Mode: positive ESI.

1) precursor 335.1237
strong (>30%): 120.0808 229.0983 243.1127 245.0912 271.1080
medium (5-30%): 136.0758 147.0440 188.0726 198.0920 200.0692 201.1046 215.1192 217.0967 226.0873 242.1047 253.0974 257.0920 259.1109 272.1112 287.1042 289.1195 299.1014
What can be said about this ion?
Tentative composition C16H19N2O6+. Eluted at 3.0 min.
Annotated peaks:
- 120.0808 C8H10N+
- 136.0758 C8H10NO+
- 147.0440 C9H7O2+
- 198.0920 C13H12NO+
- 217.0967 C12H13N2O2+
- 226.0873 C14H12NO2+
- 242.1047 C14H14N2O2+•
- 243.1127 C14H15N2O2+
- 245.0912 C13H13N2O3+
- 253.0974 C15H13N2O2+
- 257.0920 C14H13N2O3+
- 271.1080 C15H15N2O3+

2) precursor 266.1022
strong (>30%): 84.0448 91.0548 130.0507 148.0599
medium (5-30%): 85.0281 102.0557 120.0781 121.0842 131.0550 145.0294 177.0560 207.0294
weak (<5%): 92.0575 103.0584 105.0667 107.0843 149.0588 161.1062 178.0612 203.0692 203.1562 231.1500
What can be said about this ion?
Likely N-Phenylacetylglutamic acid, O=C(O)CCC(NC(=O)Cc1ccccc1)C(=O)O (C13H15NO5, [M+H]+). Eluted at 3.1 min.
Annotated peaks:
- 84.0448 C4H6NO+
- 85.0281 C4H5O2+
- 91.0548 C7H7+ benzyl/tropylium
- 102.0557 C4H8NO2+
- 130.0507 C5H8NO3+
- 145.0294 C9H5O2+
- 148.0599 C5H10NO4+
- 149.0588 C9H9O2+
- 207.0294 C10H7O5+
Ranked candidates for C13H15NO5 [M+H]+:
- N-Phenylacetylglutamic acid, O=C(O)CCC(NC(=O)Cc1ccccc1)C(=O)O (0.84)
- other (0.16)

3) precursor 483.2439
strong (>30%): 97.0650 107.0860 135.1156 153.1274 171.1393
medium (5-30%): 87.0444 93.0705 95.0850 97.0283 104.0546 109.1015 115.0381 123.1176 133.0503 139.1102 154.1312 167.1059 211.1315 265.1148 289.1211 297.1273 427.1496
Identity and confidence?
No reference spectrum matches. No formula scored well. Low-mass fragments fit 153.1274 C10H17O+, 109.1015 C8H13+, 107.0860 C8H11+, 97.0650 C6H9O+, 97.0283 C5H5O2+, 87.0444 C4H7O2+. Eluted at 3.2 min.

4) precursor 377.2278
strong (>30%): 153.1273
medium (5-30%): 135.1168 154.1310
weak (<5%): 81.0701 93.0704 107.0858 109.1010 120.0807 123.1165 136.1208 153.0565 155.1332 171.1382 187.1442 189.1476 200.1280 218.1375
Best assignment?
Likely formula C17H32N2O7 ([M+H]+, ion C17H33N2O7+). This scan alone may not settle the call. Eluted at 3.2 min.
Annotated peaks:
- 135.1168 C10H15+
- 153.1273 C10H17O+
- 189.1476 C10H21O3+

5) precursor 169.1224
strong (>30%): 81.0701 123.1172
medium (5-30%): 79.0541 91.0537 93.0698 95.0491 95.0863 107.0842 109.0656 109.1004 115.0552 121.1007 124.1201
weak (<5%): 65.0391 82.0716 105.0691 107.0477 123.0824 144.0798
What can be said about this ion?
Likely formula C10H16O2 ([M+H]+, ion C10H17O2+). Eluted at 3.3 min.
Annotated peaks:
- 79.0541 C6H7+
- 81.0701 C6H9+
- 91.0537 C7H7+
- 93.0698 C7H9+
- 95.0491 C6H7O+
- 95.0863 C7H11+
- 109.0656 C7H9O+
- 109.1004 C8H13+
- 121.1007 C9H13+
- 123.1172 C9H15+
Ranked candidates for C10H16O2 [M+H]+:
- Chrysanthemic acid, CC(C)=CC1C(C(=O)O)C1(C)C (0.10)
- CC1COC(=O)C2C(C)CCC12 (0.07)
- other (0.83)

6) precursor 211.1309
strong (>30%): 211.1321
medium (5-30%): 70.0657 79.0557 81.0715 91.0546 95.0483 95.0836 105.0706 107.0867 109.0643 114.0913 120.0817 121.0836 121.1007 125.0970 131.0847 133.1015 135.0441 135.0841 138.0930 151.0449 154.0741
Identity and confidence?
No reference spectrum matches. No formula scored well. Low-mass fragments fit 121.1007 C9H13+. Eluted at 3.4 min.

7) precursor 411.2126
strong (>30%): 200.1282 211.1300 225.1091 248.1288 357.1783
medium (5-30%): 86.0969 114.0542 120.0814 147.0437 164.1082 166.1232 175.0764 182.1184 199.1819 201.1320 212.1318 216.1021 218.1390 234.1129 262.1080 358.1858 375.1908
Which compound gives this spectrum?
Tentative composition C20H31N2O7+. Eluted at 3.4 min.
Annotated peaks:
- 86.0969 C5H12N+
- 114.0542 C5H8NO2+
- 120.0814 C8H10N+
- 147.0437 C9H7O2+
- 166.1232 C10H16NO+
- 182.1184 C10H16NO2+
- 200.1282 C10H18NO3+
- 216.1021 C13H14NO2+
- 218.1390 C10H20NO4+
- 225.1091 C7H17N2O6+
- 234.1129 C13H16NO3+
- 248.1288 C14H18NO3+
- 262.1080 C14H16NO4+
- 357.1783 C17H27NO7+•
- 358.1858 C17H28NO7+
- 375.1908 C20H27N2O5+

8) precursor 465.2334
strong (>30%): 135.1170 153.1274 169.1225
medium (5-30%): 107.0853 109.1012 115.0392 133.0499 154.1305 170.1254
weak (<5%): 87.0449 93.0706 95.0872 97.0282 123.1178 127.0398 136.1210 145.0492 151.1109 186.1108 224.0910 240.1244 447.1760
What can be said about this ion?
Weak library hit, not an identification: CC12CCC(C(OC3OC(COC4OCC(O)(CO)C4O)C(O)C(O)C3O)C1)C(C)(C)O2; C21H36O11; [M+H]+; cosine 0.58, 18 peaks. No formula scored well. Low-mass fragments fit 169.1225 C10H17O2+, 153.1274 C10H17O+, 135.1170 C10H15+, 133.0499 C5H9O4+, 115.0392 C5H7O3+, 109.1012 C8H13+, 107.0853 C8H11+. Eluted at 3.4 min.

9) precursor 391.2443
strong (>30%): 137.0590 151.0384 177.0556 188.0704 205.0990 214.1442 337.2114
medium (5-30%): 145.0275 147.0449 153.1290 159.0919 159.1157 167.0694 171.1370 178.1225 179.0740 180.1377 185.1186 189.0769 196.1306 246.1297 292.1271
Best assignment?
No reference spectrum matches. No formula scored well. Precursor loses 3 H2O to 337.2114. Low-mass fragments fit 159.0919 C10H11N2+. Eluted at 3.5 min.

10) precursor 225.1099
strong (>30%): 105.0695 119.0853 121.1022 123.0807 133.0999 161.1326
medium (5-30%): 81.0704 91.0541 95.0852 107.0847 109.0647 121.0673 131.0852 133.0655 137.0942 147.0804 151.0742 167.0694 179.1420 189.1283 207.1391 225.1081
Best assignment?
Tentative composition C10H18NaO4+. The call may need more than this one scan. Eluted at 3.5 min.
Annotated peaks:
- 81.0704 C6H9+
- 91.0541 C7H7+
- 95.0852 C7H11+
- 105.0695 C8H9+
- 107.0847 C8H11+
- 109.0647 C7H9O+
- 119.0853 C9H11+
- 121.1022 C9H13+
- 123.0807 C8H11O+
- 131.0852 C10H11+
- 133.0655 C9H9O+
- 137.0942 C7H14NaO+
- 147.0804 C10H11O+
- 225.1081 precursor

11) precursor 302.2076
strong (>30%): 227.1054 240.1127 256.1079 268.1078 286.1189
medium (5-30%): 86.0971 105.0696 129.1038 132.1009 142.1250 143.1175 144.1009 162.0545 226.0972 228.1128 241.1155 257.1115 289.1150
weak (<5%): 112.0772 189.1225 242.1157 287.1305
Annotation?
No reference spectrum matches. No formula scored well. Low-mass fragments fit 143.1175 C7H15N2O+, 105.0696 C8H9+. Eluted at 3.5 min.

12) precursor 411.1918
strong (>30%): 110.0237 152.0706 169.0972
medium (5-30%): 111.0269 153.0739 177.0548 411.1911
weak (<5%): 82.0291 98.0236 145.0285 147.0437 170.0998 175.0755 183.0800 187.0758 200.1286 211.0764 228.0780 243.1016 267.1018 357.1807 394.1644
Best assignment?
Likely formula C23H26N2O5 ([M+H]+, ion C23H27N2O5+). Eluted at 3.5 min.
Annotated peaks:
- 110.0237 C5H4NO2+
- 147.0437 C9H7O2+
- 152.0706 C8H10NO2+
- 169.0972 C8H13N2O2+
- 177.0548 C10H9O3+
- 411.1911 precursor

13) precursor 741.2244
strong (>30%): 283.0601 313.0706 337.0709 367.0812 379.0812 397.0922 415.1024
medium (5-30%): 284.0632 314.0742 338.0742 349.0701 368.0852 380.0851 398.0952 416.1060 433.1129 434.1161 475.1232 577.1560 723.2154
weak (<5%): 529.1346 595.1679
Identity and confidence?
Tentatively 7-O-[alpha-rhamnosyl-(1->2)-glucosyl]isovitexin, CC1OC(OC2C(Oc3cc4oc(-c5ccc(O)cc5)cc(=O)c4c(O)c3C3OC(CO)C(O)C(O)C3O)OC(CO)C(O)C2O)C(O)C(O)C1O or a related isomer (C33H40O19, [M+H]+). Likely class: Flavonoids. Eluted at 3.5 min.
Annotated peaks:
- 283.0601 C16H11O5+
- 313.0706 C17H13O6+
- 337.0709 C19H13O6+
- 349.0701 C20H13O6+
- 367.0812 C20H15O7+
- 379.0812 C21H15O7+
- 397.0922 C21H17O8+
- 415.1024 C21H19O9+
- 433.1129 C21H21O10+
- 475.1232 C23H23O11+
- 529.1346 C26H25O12+
- 577.1560 C27H29O14+
- 595.1679 C27H31O15+
- 723.2154 C33H39O18+

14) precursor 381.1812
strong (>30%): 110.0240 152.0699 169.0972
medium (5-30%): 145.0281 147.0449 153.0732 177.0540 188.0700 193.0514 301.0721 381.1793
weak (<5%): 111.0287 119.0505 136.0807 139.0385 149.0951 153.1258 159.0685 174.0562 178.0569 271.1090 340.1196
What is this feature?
Likely formula C22H24N2O4 ([M+H]+, ion C22H25N2O4+). Eluted at 3.5 min.
Annotated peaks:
- 110.0240 C5H4NO2+
- 139.0385 C7H7O3+
- 145.0281 C9H5O2+
- 147.0449 C9H7O2+
- 152.0699 C8H10NO2+
- 169.0972 C8H13N2O2+
- 177.0540 C10H9O3+
- 188.0700 C11H10NO2+
- 193.0514 C13H7NO+•
- 381.1793 precursor

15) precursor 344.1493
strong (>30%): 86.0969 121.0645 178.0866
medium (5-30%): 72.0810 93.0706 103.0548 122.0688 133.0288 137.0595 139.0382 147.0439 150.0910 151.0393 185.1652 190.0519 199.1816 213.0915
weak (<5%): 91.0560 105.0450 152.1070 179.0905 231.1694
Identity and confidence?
Tentative composition C19H22NO5+. The call may need more than this one scan. Eluted at 3.6 min.
Annotated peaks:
- 72.0810 C4H10N+
- 86.0969 C5H12N+
- 93.0706 C7H9+
- 103.0548 C8H7+
- 121.0645 C8H9O+
- 133.0288 C8H5O2+
- 137.0595 C8H9O2+
- 139.0382 C7H7O3+
- 147.0439 C9H7O2+
- 150.0910 C9H12NO+
- 151.0393 C8H7O3+
- 178.0866 C10H12NO2+
- 213.0915 C14H13O2+

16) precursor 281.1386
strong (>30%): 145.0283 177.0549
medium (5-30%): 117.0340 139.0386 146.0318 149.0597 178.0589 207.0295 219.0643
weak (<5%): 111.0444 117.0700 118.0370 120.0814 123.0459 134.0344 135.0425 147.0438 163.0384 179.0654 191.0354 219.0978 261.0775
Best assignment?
Likely formula C15H20O5 ([M+H]+, ion C15H21O5+). Eluted at 3.6 min.
Annotated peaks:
- 117.0340 C8H5O+
- 139.0386 C7H7O3+
- 145.0283 C9H5O2+
- 149.0597 C9H9O2+
- 177.0549 C10H9O3+
- 219.0643 C12H11O4+

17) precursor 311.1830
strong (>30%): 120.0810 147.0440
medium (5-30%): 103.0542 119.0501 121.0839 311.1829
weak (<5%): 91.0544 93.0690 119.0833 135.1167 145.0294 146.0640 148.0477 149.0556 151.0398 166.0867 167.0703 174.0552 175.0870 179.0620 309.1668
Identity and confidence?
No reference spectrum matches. No formula scored well. Low-mass fragments fit 120.0810 C8H10N+, 103.0542 C8H7+. Eluted at 3.7 min.

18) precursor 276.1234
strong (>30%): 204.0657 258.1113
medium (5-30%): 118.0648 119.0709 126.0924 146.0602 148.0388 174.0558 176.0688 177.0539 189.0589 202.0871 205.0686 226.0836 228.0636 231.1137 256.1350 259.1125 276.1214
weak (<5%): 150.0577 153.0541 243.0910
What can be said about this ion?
Likely formula C15H17NO4 ([M+H]+, ion C15H18NO4+). Eluted at 3.8 min.
Annotated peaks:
- 118.0648 C8H8N+
- 146.0602 C9H8NO+
- 148.0388 C8H6NO2+
- 153.0541 C8H9O3+
- 174.0558 C10H8NO2+
- 177.0539 C10H9O3+
- 202.0871 C12H12NO2+
- 204.0657 C11H10NO3+
- 276.1214 precursor
Ranked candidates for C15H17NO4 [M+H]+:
- COc1c2c(nc3c(O)cccc13)OC(C(C)(C)O)C2 (in silico) (0.07)
- COc1c2c(nc3ccc(O)cc13)OC(C(C)(C)O)C2 (in silico) (0.04)
- COc1c2c(nc3ccc(O)cc13)OC(C)(C)C(O)C2 (0.03)
- other (0.86)

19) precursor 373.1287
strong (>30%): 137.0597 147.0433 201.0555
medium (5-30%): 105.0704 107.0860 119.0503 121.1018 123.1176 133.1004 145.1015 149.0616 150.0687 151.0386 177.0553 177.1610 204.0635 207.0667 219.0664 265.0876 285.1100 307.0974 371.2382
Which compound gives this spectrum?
Tentative composition C20H21O7+. Eluted at 3.8 min.
Annotated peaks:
- 105.0704 C8H9+
- 107.0860 C8H11+
- 121.1018 C9H13+
- 123.1176 C9H15+
- 133.1004 C10H13+
- 137.0597 C8H9O2+
- 145.1015 C11H13+
- 147.0433 C9H7O2+
- 151.0386 C8H7O3+
- 177.0553 C10H9O3+
- 201.0555 C12H9O3+
- 307.0974 C19H15O4+
Ranked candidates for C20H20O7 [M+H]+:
- COc1cc(C2OC(=O)C3C(c4ccc(O)c(OC)c4)OCC23)ccc1O (0.07)
- nocomtal, COc1cc(C2Oc3cc(C=CC=O)cc(OC)c3OC2CO)ccc1O (0.04)
- other (0.89)

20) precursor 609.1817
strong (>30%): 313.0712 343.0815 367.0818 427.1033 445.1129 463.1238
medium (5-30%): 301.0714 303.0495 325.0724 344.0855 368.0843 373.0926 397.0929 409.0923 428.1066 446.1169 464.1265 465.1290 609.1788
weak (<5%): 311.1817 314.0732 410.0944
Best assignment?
Tentatively COc1cc(-c2cc(=O)c3c(O)c(C4OC(CO)C(O)C(O)C4OC4OC(C)C(O)C(O)C4O)c(O)cc3o2)ccc1O or a related isomer (C28H32O15, [M+H]+). Eluted at 3.8 min.
Annotated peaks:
- 301.0714 C16H13O6+
- 303.0495 C15H11O7+
- 313.0712 C17H13O6+
- 343.0815 C18H15O7+
- 367.0818 C20H15O7+
- 373.0926 C19H17O8+
- 397.0929 C21H17O8+
- 427.1033 C22H19O9+
- 445.1129 C22H21O10+
- 463.1238 C22H23O11+
- 609.1788 precursor

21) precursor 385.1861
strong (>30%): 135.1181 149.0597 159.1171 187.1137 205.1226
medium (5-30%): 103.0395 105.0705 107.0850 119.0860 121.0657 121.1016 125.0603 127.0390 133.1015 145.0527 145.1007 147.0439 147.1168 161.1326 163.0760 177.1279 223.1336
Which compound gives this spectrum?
Likely formula C19H28O8 ([M+H]+, ion C19H29O8+). Eluted at 3.9 min.
Annotated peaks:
- 103.0395 C4H7O3+
- 105.0705 C8H9+
- 107.0850 C8H11+
- 119.0860 C9H11+
- 121.0657 C8H9O+
- 121.1016 C9H13+
- 125.0603 C7H9O2+
- 127.0390 C6H7O3+
- 133.1015 C10H13+
- 145.1007 C11H13+
- 147.0439 C9H7O2+
- 147.1168 C11H15+
- 149.0597 C9H9O2+
- 159.1171 C12H15+
- 161.1326 C12H17+
- 163.0760 C10H11O2+
- 177.1279 C12H17O+
- 205.1226 C13H17O2+
- 223.1336 C13H19O3+

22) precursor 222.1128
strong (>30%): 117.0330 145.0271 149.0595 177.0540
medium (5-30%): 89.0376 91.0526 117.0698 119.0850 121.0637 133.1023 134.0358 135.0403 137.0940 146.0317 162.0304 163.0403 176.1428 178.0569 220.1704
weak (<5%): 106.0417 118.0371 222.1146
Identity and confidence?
Tentative composition C12H16NO3+. Another ion of the same compound would help confirm this. Eluted at 3.9 min.
Annotated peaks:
- 117.0330 C8H5O+
- 117.0698 C9H9+
- 119.0850 C9H11+
- 134.0358 C8H6O2+•
- 149.0595 C9H9O2+
- 177.0540 C10H9O3+
- 222.1146 precursor

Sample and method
Source given for the study: food metagenome
Mass spectrometer: maXis
Method: dilution 1x
Extract: ethanol
Study: GFOP - Food - Plate16 fruit/veg
